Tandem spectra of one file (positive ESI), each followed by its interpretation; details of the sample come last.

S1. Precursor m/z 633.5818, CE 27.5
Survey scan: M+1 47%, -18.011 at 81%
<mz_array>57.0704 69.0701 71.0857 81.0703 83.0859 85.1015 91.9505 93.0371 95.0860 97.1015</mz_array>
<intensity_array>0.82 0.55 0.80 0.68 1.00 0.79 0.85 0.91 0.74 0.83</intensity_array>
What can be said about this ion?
Ion formula probably C41H77O4+. Retention 21.8 min.
Assigned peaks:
  57.0704: C4H9+
  69.0701: C5H9+
  71.0857: C5H11+
  81.0703: C6H9+
  83.0859: C6H11+
  85.1015: C6H13+
  95.0860: C7H11+
  97.1015: C7H13+

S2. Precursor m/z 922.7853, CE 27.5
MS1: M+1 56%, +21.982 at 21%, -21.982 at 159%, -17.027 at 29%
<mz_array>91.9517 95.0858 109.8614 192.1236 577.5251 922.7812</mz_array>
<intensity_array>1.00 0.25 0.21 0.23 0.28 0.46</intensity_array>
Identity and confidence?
Ion formula probably C59H104NO6+. Retention 21.4 min.

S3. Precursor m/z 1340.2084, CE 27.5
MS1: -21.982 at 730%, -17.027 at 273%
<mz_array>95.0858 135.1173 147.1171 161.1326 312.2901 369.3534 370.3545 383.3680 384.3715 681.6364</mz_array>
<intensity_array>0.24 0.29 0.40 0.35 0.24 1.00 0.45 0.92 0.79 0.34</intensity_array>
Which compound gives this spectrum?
By mass alone: 161.1326 C12H17+, 147.1171 C11H15+, 135.1173 C10H15+, 95.0858 C7H11+. No formula scored well. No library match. Retention 21.8 min.

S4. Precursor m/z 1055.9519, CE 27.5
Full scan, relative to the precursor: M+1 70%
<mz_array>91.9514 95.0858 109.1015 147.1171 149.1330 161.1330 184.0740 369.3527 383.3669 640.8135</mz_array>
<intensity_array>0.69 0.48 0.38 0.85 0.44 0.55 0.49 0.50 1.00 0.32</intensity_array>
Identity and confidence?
By mass alone: 161.1330 C12H17+, 149.1330 C11H17+, 147.1171 C11H15+, 109.1015 C8H13+, 95.0858 C7H11+. No formula scored well. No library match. Retention 21.5 min.

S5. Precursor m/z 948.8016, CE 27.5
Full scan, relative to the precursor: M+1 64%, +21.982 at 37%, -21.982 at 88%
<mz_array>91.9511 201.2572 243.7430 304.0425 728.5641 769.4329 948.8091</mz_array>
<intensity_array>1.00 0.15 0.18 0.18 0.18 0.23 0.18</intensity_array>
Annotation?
Ion formula C59H107NNaO6+; adduct and structure open. Another ion of the same compound would help confirm this. Some main peaks are unassigned, so the spectrum may be mixed. Retention 21.4 min.

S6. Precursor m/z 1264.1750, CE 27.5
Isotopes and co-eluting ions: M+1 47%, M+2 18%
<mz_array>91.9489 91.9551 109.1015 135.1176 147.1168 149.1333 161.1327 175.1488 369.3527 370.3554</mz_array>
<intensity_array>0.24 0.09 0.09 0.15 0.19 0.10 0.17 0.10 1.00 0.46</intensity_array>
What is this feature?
By mass alone: 161.1327 C12H17+, 149.1333 C11H17+, 147.1168 C11H15+, 135.1176 C10H15+, 109.1015 C8H13+. No formula scored well. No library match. Retention 21.6 min.

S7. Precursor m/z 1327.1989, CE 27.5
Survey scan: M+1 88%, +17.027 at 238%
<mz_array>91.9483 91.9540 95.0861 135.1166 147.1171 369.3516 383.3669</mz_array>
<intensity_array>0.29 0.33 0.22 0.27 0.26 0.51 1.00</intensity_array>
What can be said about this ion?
By mass alone: 147.1171 C11H15+, 135.1166 C10H15+, 95.0861 C7H11+. No formula scored well. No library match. Retention 21.5 min.

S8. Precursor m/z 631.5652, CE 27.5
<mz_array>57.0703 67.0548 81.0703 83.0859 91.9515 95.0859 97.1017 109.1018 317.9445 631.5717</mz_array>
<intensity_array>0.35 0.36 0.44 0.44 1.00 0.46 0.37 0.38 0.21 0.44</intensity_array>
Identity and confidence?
Ion formula probably C41H75O4+. Retention 21.6 min.
Assigned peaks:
  57.0703: C4H9+
  67.0548: C5H7+
  81.0703: C6H9+
  83.0859: C6H11+
  95.0859: C7H11+
  97.1017: C7H13+
  109.1018: C8H13+
  631.5717: C41H75O4+ (precursor)

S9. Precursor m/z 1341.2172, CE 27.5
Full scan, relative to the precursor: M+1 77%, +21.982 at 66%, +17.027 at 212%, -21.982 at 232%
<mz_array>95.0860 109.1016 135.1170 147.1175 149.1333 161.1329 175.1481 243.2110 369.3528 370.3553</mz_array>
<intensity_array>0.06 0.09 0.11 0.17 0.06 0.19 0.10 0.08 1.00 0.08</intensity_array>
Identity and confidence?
By mass alone: 161.1329 C12H17+, 149.1333 C11H17+, 147.1175 C11H15+, 135.1170 C10H15+, 109.1016 C8H13+, 95.0860 C7H11+. No formula scored well. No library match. Retention 21.7 min.

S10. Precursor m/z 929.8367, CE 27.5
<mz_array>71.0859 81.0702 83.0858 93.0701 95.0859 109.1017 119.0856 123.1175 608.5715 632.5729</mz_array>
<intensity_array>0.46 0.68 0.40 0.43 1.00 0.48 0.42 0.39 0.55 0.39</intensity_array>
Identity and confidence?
Ion formula probably C59H110NO6+. Retention 21.4 min.

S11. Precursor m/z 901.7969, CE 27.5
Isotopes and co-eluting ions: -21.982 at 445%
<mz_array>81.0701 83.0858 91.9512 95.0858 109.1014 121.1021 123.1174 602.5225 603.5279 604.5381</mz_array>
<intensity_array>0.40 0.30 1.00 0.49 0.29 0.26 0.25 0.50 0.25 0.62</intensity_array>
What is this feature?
Ion formula probably C56H105N2O6+. Another ion of the same compound would help confirm this. Retention 21.3 min.
Assigned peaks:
  81.0701: C6H9+
  83.0858: C6H11+
  95.0858: C7H11+
  109.1014: C8H13+
  121.1021: C9H13+
  123.1174: C9H15+
  603.5279: C38H69NO4+•

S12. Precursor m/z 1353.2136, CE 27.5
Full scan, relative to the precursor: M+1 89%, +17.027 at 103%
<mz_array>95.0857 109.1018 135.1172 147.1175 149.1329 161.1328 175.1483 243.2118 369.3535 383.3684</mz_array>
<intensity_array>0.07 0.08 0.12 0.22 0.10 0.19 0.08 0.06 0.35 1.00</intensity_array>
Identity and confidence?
By mass alone: 161.1328 C12H17+, 149.1329 C11H17+, 147.1175 C11H15+, 135.1172 C10H15+, 109.1018 C8H13+, 95.0857 C7H11+. No formula scored well. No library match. Retention 21.5 min.

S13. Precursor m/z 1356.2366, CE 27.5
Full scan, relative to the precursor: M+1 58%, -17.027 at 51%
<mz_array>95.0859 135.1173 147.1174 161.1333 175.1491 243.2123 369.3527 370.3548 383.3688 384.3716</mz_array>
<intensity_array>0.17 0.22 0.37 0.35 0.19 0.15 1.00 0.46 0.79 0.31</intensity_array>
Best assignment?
By mass alone: 161.1333 C12H17+, 147.1174 C11H15+, 135.1173 C10H15+, 95.0859 C7H11+. No formula scored well. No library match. Retention 21.7 min.

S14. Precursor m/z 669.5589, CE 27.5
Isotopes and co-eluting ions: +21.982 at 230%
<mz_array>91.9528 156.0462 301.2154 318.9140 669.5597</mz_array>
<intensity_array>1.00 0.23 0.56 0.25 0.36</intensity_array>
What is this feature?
Ion formula C45H74NaO2+; adduct and structure open. Another ion of the same compound would help confirm this. Some main peaks are unassigned, so the spectrum may be mixed. Retention 21.3 min.

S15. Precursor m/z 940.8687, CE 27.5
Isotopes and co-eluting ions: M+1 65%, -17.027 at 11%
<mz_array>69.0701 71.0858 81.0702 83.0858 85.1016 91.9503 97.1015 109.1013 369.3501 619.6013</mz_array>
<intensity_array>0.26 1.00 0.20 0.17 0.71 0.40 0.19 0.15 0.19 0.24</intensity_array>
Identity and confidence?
Ion formula probably C61H114NO5+. Another ion of the same compound would help confirm this. Retention 21.8 min.
Assigned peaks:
  69.0701: C5H9+
  71.0858: C5H11+
  81.0702: C6H9+
  83.0858: C6H11+
  85.1016: C6H13+
  97.1015: C7H13+
  109.1013: C8H13+
  619.6013: C41H79O3+

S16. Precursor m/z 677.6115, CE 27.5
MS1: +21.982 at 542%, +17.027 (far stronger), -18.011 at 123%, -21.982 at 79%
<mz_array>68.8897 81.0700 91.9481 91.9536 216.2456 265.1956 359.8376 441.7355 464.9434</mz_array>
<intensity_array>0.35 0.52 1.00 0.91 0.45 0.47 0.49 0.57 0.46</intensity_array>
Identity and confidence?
Likely inorganic or metal-containing ion. Retention 21.6 min.

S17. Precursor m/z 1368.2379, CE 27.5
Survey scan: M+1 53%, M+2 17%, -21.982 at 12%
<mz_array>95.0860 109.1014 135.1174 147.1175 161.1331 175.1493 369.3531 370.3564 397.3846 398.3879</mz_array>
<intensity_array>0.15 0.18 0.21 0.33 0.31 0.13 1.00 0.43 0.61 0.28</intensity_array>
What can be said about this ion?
By mass alone: 161.1331 C12H17+, 147.1175 C11H15+, 135.1174 C10H15+, 109.1014 C8H13+, 95.0860 C7H11+. No formula scored well. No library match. Retention 21.6 min.

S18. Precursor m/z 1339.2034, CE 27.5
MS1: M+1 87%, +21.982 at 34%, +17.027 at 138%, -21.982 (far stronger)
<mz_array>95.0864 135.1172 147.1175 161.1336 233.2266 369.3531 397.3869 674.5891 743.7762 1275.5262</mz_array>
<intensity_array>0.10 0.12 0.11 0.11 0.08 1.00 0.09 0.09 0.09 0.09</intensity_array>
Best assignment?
By mass alone: 161.1336 C12H17+, 147.1175 C11H15+, 135.1172 C10H15+, 95.0864 C7H11+. No formula scored well. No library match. Retention 21.7 min.

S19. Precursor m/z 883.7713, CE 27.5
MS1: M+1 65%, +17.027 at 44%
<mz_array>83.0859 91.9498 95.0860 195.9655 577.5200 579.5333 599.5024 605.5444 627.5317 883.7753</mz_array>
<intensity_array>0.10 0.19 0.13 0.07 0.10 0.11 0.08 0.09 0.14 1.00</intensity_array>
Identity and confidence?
Ion formula C55H104NaO6+; adduct and structure open. Class: Glycerolipids. This scan alone may not settle the call. Retention 21.5 min.
Assigned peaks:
  83.0859: C6H11+
  95.0860: C7H11+
  599.5024: C37H68NaO4+
  627.5317: C39H72NaO4+
  883.7753: C55H104NaO6+ (precursor)

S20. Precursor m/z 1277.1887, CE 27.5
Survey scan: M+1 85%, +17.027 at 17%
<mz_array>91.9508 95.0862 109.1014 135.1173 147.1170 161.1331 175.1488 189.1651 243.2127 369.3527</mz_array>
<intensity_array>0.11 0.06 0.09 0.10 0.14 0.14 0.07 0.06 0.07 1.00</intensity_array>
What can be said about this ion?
By mass alone: 161.1331 C12H17+, 147.1170 C11H15+, 135.1173 C10H15+, 109.1014 C8H13+, 95.0862 C7H11+. No formula scored well. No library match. Retention 21.7 min.

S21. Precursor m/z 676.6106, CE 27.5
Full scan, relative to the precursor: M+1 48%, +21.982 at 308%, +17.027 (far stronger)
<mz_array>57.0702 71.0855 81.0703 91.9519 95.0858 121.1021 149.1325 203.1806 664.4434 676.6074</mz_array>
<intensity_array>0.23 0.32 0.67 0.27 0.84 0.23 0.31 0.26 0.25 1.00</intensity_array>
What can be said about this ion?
By mass alone: 149.1325 C11H17+, 121.1021 C9H13+, 95.0858 C7H11+, 81.0703 C6H9+, 71.0855 C5H11+, 57.0702 C4H9+. No formula scored well. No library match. Retention 21.5 min.

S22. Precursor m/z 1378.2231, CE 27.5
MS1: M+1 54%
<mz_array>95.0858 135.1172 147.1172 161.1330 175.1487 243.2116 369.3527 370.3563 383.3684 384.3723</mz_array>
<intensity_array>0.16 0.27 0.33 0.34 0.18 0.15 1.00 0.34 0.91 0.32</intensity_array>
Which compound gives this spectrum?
By mass alone: 161.1330 C12H17+, 147.1172 C11H15+, 135.1172 C10H15+, 95.0858 C7H11+. No formula scored well. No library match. Retention 21.4 min.

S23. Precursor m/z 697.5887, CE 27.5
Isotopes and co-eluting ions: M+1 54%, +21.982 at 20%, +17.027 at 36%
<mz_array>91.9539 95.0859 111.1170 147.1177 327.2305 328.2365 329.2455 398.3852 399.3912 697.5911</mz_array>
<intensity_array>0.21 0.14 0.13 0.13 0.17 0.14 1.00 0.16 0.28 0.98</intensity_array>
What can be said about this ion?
A weak lead: CE 20:3, C47H78O2, [M+Na]+. Retention 21.8 min.
Assigned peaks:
  95.0859: C7H11+
  111.1170: C8H15+
  147.1177: C11H15+
  327.2305: C20H32NaO2+
  328.2365: C20H33NaO2+•
  329.2455: C20H34NaO2+
  697.5911: C47H78NaO2+ (precursor)

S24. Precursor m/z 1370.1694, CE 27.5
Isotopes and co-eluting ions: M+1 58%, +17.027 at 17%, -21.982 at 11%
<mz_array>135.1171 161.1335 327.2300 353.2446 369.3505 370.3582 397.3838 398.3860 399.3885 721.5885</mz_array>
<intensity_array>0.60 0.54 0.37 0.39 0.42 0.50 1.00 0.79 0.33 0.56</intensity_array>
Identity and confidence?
By mass alone: 161.1335 C12H17+, 135.1171 C10H15+. No formula scored well. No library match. Retention 21.4 min.

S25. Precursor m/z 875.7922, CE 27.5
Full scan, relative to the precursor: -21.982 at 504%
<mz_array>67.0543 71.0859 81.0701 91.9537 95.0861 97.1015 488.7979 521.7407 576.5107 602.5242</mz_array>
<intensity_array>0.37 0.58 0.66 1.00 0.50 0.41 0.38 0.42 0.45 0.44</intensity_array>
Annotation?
Ion formula probably C55H104NO6+. The selected precursor is its M+1 isotope peak. Retention 21.6 min.

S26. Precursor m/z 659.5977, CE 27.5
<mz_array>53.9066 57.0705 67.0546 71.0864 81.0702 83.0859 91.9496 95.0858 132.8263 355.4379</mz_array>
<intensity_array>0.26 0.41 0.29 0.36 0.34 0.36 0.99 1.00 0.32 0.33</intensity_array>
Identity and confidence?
Ion C43H79O4+, likely [M+H-H2O]+ of C43H80O5; structure open. Class: Glycerolipids. Retention 21.6 min.
Assigned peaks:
  57.0705: C4H9+
  67.0546: C5H7+
  71.0864: C5H11+
  81.0702: C6H9+
  83.0859: C6H11+
  95.0858: C7H11+

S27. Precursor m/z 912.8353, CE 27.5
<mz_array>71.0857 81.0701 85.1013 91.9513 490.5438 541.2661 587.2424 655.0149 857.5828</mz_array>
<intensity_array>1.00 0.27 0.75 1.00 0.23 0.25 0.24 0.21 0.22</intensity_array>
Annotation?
By mass alone: 85.1013 C6H13+, 81.0701 C6H9+, 71.0857 C5H11+. No formula scored well. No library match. Retention 21.5 min.

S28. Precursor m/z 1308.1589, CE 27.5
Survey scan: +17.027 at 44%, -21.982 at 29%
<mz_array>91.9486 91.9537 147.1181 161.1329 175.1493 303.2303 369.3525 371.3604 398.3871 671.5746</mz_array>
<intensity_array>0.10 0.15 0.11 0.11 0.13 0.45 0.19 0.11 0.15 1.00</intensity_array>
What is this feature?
By mass alone: 161.1329 C12H17+, 147.1181 C11H15+. No formula scored well. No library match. Retention 21.8 min.

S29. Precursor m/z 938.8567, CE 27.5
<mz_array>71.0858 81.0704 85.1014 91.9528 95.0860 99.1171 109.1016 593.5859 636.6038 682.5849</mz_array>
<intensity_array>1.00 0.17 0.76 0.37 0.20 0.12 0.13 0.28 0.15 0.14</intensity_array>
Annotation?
By mass alone: 109.1016 C8H13+, 99.1171 C7H15+, 95.0860 C7H11+, 85.1014 C6H13+, 81.0704 C6H9+, 71.0858 C5H11+. No formula scored well. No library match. The spectrum may be mixed. Retention 21.8 min.

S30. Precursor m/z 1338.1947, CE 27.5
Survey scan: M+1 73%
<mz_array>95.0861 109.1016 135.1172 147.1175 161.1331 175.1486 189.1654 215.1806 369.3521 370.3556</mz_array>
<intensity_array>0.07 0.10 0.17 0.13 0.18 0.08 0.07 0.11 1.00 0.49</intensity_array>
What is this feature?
By mass alone: 161.1331 C12H17+, 147.1175 C11H15+, 135.1172 C10H15+, 109.1016 C8H13+, 95.0861 C7H11+. No formula scored well. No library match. Retention 21.3 min.

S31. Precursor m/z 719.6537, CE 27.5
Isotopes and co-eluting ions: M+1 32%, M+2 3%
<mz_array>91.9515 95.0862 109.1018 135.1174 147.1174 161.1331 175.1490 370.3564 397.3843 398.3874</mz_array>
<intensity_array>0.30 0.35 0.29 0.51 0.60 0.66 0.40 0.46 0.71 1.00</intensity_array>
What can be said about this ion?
Ion formula C49H84NO2+; adduct and structure open. Class: Steroids and steroid derivatives. The selected precursor is its M+1 isotope peak. Retention 21.6 min.

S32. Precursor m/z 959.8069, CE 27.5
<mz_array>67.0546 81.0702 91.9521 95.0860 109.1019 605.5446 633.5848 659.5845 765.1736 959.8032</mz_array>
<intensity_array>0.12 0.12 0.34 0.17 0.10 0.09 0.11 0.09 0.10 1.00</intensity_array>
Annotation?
Ion formula C61H108NaO6+; adduct and structure open. Class: Glycerolipids. This scan alone may not settle the call. Retention 21.3 min.
Assigned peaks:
  67.0546: C5H7+
  81.0702: C6H9+
  95.0860: C7H11+
  109.1019: C8H13+
  959.8032: C61H108NaO6+ (precursor)

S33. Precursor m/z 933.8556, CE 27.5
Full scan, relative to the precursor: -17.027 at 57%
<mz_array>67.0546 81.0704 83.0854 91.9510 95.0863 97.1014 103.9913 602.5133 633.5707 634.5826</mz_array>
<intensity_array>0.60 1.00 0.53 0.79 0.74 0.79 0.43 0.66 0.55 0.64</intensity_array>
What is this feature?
Ion formula probably C58H113N2O6+. Another ion of the same compound would help confirm this. Retention 21.5 min.
Assigned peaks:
  67.0546: C5H7+
  81.0704: C6H9+
  83.0854: C6H11+
  95.0863: C7H11+
  97.1014: C7H13+
  633.5707: C40H75NO4+•
  634.5826: C40H76NO4+

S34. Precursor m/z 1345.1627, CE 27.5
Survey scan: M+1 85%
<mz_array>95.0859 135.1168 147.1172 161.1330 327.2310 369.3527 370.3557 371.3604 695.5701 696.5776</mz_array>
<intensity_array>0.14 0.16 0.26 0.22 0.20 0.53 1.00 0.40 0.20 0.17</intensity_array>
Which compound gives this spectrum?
By mass alone: 161.1330 C12H17+, 147.1172 C11H15+, 135.1168 C10H15+, 95.0859 C7H11+. No formula scored well. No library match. Retention 21.5 min.

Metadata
Sample origin: Mus musculus
MS platform: Thermo Q Exactive Orbitrap
Material: blood plasma
Medium: control diet
Treatment: dimethyl fumarate
This injection: sample source: Plasma; chromatography: Reversed phase; Thermo Acclaim C30 (150 x 2.1mm,3um); diet: ctrl
Data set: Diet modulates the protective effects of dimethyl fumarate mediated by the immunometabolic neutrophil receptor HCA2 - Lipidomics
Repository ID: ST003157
